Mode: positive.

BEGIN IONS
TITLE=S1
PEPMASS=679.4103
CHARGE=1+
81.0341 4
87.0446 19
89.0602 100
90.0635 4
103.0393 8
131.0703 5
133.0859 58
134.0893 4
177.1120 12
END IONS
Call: [M+H]+ of C30H62O16, probably HO-PEG15-OH, OCCOCCOCCOCCOCCOCCOCCOCCOCCOCCOCCOCCOCCOCCOCCO. (p = 0.85). RT = 2.6 min.
Chance of each structure for C30H62O16 [M+H]+: HO-PEG15-OH, OCCOCCOCCOCCOCCOCCOCCOCCOCCOCCOCCOCCOCCOCCOCCO, p=85% | other, p=15%
Fragment ions: 81.0341: C5H5O+ | 87.0446: C4H7O2+ | 89.0602: C4H9O2+ | 103.0393: C4H7O3+ | 131.0703: C6H11O3+ | 177.1120: C8H17O4+

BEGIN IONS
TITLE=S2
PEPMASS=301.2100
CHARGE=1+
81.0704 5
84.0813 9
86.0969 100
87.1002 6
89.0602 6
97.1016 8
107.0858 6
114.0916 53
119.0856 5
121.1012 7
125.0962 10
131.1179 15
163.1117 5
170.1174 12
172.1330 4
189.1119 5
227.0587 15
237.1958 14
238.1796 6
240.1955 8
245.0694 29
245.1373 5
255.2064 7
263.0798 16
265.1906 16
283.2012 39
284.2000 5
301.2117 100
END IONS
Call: Tentative composition C15H29N2O4+. (p = 0.78). RT = 2.6 min.
Fragment ions: 81.0704: C6H9+ | 84.0813: C5H10N+ | 86.0969: C5H12N+ | 97.1016: C7H13+ | 107.0858: C8H11+ | 114.0916: C6H12NO+ | 119.0856: C9H11+ | 125.0962: C8H13O+ | 131.1179: C6H15N2O+ | 163.1117: C11H15O+ | 170.1174: C9H16NO2+ | 172.1330: C9H18NO2+ | 189.1119: C9H17O4+ | 237.1958: C14H25N2O+ loss of CH2O2 + H2O | 238.1796: C14H24NO2+ loss of CH5NO2 | 240.1955: C14H26NO2+ loss of CH3NO2 | 255.2064: C14H27N2O2+ loss of CH2O2 | 265.1906: C15H25N2O2+ loss of 2 H2O | 283.2012: C15H27N2O3+ loss of H2O | 301.2117: precursor

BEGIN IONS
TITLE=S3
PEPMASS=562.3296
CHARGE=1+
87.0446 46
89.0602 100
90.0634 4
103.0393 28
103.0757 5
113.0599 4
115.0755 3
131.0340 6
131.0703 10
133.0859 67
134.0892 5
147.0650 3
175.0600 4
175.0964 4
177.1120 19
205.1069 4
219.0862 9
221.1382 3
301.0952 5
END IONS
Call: Fragments with one fitting formula: 103.0757 C5H11O2+, 103.0393 C4H7O3+, 89.0602 C4H9O2+, 87.0446 C4H7O2+. RT = 2.6 min

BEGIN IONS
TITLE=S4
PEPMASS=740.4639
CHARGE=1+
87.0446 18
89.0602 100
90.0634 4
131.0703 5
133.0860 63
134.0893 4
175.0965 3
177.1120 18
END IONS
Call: [M+NH4]+ of C32H66O17, probably HO-PEG16-OH, OCCOCCOCCOCCOCCOCCOCCOCCOCCOCCOCCOCCOCCOCCOCCOCCO. (p = 0.83). RT = 2.6 min.
Chance of each structure for C32H66O17 [M+NH4]+: HO-PEG16-OH, OCCOCCOCCOCCOCCOCCOCCOCCOCCOCCOCCOCCOCCOCCOCCOCCO, p=83% | other, p=17%
Fragment ions: 87.0446: C4H7O2+ | 89.0602: C4H9O2+ | 131.0703: C6H11O3+ | 177.1120: C8H17O4+

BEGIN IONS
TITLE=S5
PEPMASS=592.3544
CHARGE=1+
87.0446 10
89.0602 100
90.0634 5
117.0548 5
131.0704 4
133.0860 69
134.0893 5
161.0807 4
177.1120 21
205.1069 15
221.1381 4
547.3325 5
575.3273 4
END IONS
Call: Likely formula C25H50O14 ([M+NH4]+, ion C25H54NO14+). Class: Carboxylic acids and derivatives. (p = 0.85). RT = 2.6 min.
Chance of each structure for C25H50O14 [M+NH4]+: O=C(O)CCOCCOCCOCCOCCOCCOCCOCCOCCOCCOCCOCCO, p=13% | O=COCCOCCOCCOCCOCCOCCOCCOCCOCCOCCOCCOCCO (in silico), p=12% | COC(=O)COCCOCCOCCOCCOCCOCCOCCOCCOCCOCCOCCO, p=9% | other, p=66%
Fragment ions: 87.0446: C4H7O2+ | 89.0602: C4H9O2+ | 117.0548: C5H9O3+ | 177.1120: C8H17O4+ | 205.1069: C9H17O5+ | 221.1381: C10H21O5+ | 547.3325: C24H51O13+ loss of CH3NO

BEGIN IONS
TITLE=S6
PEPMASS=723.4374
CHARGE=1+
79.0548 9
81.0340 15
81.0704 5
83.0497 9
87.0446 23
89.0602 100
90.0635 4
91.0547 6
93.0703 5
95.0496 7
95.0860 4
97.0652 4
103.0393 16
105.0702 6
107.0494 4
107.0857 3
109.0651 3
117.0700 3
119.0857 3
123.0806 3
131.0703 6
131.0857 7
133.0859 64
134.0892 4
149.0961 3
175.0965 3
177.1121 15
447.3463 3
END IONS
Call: [M+H]+ of C32H66O17, probably HO-PEG16-OH, OCCOCCOCCOCCOCCOCCOCCOCCOCCOCCOCCOCCOCCOCCOCCOCCO. A better scan would help confirm this. (p = 0.85). RT = 2.7 min.
Chance of each structure for C32H66O17 [M+H]+: HO-PEG16-OH, OCCOCCOCCOCCOCCOCCOCCOCCOCCOCCOCCOCCOCCOCCOCCOCCO, p=85% | other, p=15%
Fragment ions: 79.0548: C6H7+ | 81.0340: C5H5O+ | 81.0704: C6H9+ | 83.0497: C5H7O+ | 87.0446: C4H7O2+ | 89.0602: C4H9O2+ | 91.0547: C7H7+ | 93.0703: C7H9+ | 95.0496: C6H7O+ | 97.0652: C6H9O+ | 103.0393: C4H7O3+ | 105.0702: C8H9+ | 131.0703: C6H11O3+ | 131.0857: C10H11+ | 177.1121: C8H17O4+

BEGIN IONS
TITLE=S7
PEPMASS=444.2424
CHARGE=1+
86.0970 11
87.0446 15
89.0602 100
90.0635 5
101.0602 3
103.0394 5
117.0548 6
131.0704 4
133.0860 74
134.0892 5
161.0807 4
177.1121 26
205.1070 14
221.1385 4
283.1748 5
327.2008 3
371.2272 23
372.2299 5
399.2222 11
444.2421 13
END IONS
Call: Tentative composition C18H38NO11+. (p = 0.56). RT = 2.7 min.
Chance of each structure for C18H34O11 [M+NH4]+: O=C(O)CCOCCOCCOCCOCCOCCOCCOCCC(=O)O, p=24% | O=CC(=O)OCCOCCOCCOCCOCCOCCOCCOCCO (in silico), p=4% | other, p=72%
Fragment ions: 87.0446: C4H7O2+ | 89.0602: C4H9O2+ | 103.0394: C4H7O3+ | 117.0548: C5H9O3+ | 131.0704: C6H11O3+ | 177.1121: C8H17O4+ | 205.1070: C9H17O5+ | 221.1385: C10H21O5+ | 283.1748: C12H27O7+ | 371.2272: C16H35O9+ loss of C2H3NO2 | 399.2222: C17H35O10+ loss of CH3NO | 444.2421: precursor

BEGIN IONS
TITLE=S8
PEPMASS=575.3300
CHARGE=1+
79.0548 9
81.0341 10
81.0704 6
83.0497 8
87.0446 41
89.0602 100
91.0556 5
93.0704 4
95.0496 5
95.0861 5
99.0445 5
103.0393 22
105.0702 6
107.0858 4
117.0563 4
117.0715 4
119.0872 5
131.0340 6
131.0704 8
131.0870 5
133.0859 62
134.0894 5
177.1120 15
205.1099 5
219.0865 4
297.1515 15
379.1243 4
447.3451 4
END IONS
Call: Tentative composition C25H51O14+. This ion alone may not settle the call. (p = 0.54). RT = 2.7 min.
Fragment ions: 79.0548: C6H7+ | 81.0341: C5H5O+ | 81.0704: C6H9+ | 83.0497: C5H7O+ | 87.0446: C4H7O2+ | 89.0602: C4H9O2+ | 93.0704: C7H9+ | 95.0496: C6H7O+ | 95.0861: C7H11+ | 99.0445: C5H7O2+ | 103.0393: C4H7O3+ | 105.0702: C8H9+ | 107.0858: C8H11+ | 131.0340: C5H7O4+ | 131.0704: C6H11O3+ | 177.1120: C8H17O4+

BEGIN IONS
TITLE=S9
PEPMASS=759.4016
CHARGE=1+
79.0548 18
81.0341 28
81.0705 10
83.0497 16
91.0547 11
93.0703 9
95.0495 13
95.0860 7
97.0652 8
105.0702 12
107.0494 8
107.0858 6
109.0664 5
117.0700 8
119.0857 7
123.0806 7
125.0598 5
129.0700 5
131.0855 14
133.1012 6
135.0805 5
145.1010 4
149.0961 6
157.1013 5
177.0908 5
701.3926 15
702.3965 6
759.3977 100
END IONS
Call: Fragments with one fitting formula: 157.1013 C12H13+, 145.1010 C11H13+, 131.0855 C10H11+, 129.0700 C10H9+, 119.0857 C9H11+, 117.0700 C9H9+, 107.0858 C8H11+, 107.0494 C7H7O+, 105.0702 C8H9+, 97.0652 C6H9O+, 95.0860 C7H11+, 95.0495 C6H7O+, 93.0703 C7H9+, 91.0547 C7H7+, 83.0497 C5H7O+, 81.0705 C6H9+, 81.0341 C5H5O+, 79.0548 C6H7+. Formula candidates: C35H59N4O14+ 0.09. RT = 2.7 min

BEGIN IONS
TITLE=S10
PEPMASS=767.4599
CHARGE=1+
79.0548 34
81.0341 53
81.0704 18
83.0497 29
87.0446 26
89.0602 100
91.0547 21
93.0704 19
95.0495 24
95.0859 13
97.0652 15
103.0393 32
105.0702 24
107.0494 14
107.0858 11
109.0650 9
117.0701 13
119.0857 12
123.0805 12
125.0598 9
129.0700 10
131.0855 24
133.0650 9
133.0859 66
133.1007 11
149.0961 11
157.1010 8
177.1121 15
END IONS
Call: Tentative composition C34H71O18+. This ion alone may not settle the call. (p = 0.57). RT = 2.7 min.
Fragment ions: 79.0548: C6H7+ | 81.0341: C5H5O+ | 81.0704: C6H9+ | 83.0497: C5H7O+ | 87.0446: C4H7O2+ | 89.0602: C4H9O2+ | 91.0547: C7H7+ | 93.0704: C7H9+ | 95.0495: C6H7O+ | 95.0859: C7H11+ | 97.0652: C6H9O+ | 103.0393: C4H7O3+ | 105.0702: C8H9+ | 107.0494: C7H7O+ | 107.0858: C8H11+ | 109.0650: C7H9O+ | 117.0701: C9H9+ | 119.0857: C9H11+ | 123.0805: C8H11O+ | 125.0598: C7H9O2+ | 129.0700: C10H9+ | 131.0855: C10H11+ | 133.0650: C9H9O+ | 149.0961: C10H13O+ | 157.1010: C12H13+ | 177.1121: C8H17O4+

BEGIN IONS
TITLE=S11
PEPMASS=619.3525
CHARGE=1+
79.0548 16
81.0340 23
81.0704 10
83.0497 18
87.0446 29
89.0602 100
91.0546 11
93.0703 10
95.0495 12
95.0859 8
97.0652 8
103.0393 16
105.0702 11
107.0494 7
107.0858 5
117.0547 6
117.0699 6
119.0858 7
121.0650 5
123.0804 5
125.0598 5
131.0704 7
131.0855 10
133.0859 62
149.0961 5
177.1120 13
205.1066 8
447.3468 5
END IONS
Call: Likely formula C27H54O15 ([M+H]+, ion C27H55O15+). (p = 0.77). RT = 2.7 min.
Chance of each structure for C27H54O15 [M+H]+: COC(=O)COCCOCCOCCOCCOCCOCCOCCOCCOCCOCCOCCOCCO, p=12% | other, p=88%
Fragment ions: 79.0548: C6H7+ | 81.0340: C5H5O+ | 81.0704: C6H9+ | 83.0497: C5H7O+ | 87.0446: C4H7O2+ | 89.0602: C4H9O2+ | 91.0546: C7H7+ | 93.0703: C7H9+ | 95.0495: C6H7O+ | 95.0859: C7H11+ | 97.0652: C6H9O+ | 103.0393: C4H7O3+ | 105.0702: C8H9+ | 107.0494: C7H7O+ | 107.0858: C8H11+ | 117.0547: C5H9O3+ | 117.0699: C9H9+ | 119.0858: C9H11+ | 121.0650: C8H9O+ | 123.0804: C8H11O+ | 125.0598: C7H9O2+ | 131.0704: C6H11O3+ | 131.0855: C10H11+ | 149.0961: C10H13O+ | 177.1120: C8H17O4+ | 205.1066: C9H17O5+

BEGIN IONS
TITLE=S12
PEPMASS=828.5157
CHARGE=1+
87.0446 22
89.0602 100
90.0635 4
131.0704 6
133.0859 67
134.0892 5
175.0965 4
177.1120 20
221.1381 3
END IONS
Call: [M+NH4]+ of C36H74O19, probably OCCOCCOCCOCCOCCOCCOCCOCCOCCOCCOCCOCCOCCOCCOCCOCCOCCOCCO. Class: Organooxygen compounds. (p = 0.70). RT = 2.8 min.
Chance of each structure for C36H74O19 [M+NH4]+: OCCOCCOCCOCCOCCOCCOCCOCCOCCOCCOCCOCCOCCOCCOCCOCCOCCOCCO, p=70% | other, p=30%
Fragment ions: 87.0446: C4H7O2+ | 89.0602: C4H9O2+ | 131.0704: C6H11O3+ | 175.0965: C8H15O4+ | 177.1120: C8H17O4+

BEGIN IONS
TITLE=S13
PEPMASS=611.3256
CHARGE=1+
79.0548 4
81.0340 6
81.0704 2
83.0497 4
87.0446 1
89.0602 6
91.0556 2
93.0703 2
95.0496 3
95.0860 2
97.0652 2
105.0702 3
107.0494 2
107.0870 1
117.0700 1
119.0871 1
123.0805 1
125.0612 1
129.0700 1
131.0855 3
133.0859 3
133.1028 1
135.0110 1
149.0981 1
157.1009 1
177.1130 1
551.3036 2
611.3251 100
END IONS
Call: Likely formula C26H52O14 ([M+Na]+, ion C26H52NaO14+). This ion alone may not settle the call. (p = 0.72). RT = 2.8 min.
Fragment ions: 79.0548: C6H7+ | 81.0340: C5H5O+ | 81.0704: C6H9+ | 83.0497: C5H7O+ | 87.0446: C4H7O2+ | 89.0602: C4H9O2+ | 93.0703: C7H9+ | 95.0496: C6H7O+ | 95.0860: C7H11+ | 97.0652: C6H9O+ | 105.0702: C8H9+ | 107.0494: C7H7O+ | 117.0700: C9H9+ | 123.0805: C8H11O+ | 129.0700: C10H9+ | 131.0855: C10H11+ | 157.1009: C12H13+ | 177.1130: C8H17O4+ | 551.3036: C24H48NaO12+ loss of C2H4O2 | 611.3251: precursor

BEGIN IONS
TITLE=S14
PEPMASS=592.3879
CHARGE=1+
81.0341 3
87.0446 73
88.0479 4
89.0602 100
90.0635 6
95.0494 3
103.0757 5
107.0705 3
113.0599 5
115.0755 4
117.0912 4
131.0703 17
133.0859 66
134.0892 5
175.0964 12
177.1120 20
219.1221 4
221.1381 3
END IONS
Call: [M+NH4]+ of C26H54O13; a weak lead is OCCOCCOCCOCCOCCOCCCCOCCOCCOCCOCCOCCOCCO or something close to it. Class: Organooxygen compounds. (p = 0.50). RT = 2.8 min.
Fragment ions: 87.0446: C4H7O2+ | 89.0602: C4H9O2+ | 103.0757: C5H11O2+ | 113.0599: C6H9O2+ | 115.0755: C6H11O2+ | 131.0703: C6H11O3+ | 175.0964: C8H15O4+ | 177.1120: C8H17O4+ | 219.1221: C10H19O5+

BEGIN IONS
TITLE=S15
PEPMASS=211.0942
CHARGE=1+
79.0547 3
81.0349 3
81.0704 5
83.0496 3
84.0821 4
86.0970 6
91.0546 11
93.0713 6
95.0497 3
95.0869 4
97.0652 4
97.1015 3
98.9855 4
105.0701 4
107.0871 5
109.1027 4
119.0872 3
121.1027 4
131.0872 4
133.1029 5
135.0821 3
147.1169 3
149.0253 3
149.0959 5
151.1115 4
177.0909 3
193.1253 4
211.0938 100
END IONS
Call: Fragments with one fitting formula: 97.1015 C7H13+, 97.0652 C6H9O+, 83.0496 C5H7O+, 81.0704 C6H9+. RT = 2.8 min

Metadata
Source: Homo sapiens
Acquired on: Q Exactive
Preparation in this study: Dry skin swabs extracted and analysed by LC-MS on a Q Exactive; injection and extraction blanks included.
Material: skin swab, left hip (dry swab)
Clinical group: post rupture
Time: 14 days since placement
Data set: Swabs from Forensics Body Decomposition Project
